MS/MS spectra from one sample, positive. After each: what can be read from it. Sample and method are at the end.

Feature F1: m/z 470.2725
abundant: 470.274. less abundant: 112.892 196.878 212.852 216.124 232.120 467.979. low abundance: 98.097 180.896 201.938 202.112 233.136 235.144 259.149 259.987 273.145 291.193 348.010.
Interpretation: Low-mass fragments fit 98.097 C6H12N+. It comes off at 16 s.

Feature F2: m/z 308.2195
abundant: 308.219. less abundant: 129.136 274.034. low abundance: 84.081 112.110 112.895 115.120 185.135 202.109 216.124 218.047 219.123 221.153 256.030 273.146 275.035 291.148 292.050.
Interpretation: Tentative composition C13H30N3O5+. This scan alone may not settle the call. It comes off at 17 s.

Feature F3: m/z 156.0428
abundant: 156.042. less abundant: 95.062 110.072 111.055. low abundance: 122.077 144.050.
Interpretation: No annotation. It comes off at 19 s.

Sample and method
Organism or sample type: Mus musculus
MS platform: Bruker impact HD (Q-TOF)
Preparation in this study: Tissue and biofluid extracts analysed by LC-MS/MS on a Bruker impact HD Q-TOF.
Material: maternal liver
Time: embryonic day 17.5
Treatment: poly(I:C) (maternal immune stimulation)
Data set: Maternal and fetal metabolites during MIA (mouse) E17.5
Tags: Microbiome, pregnancy, fetomaternal
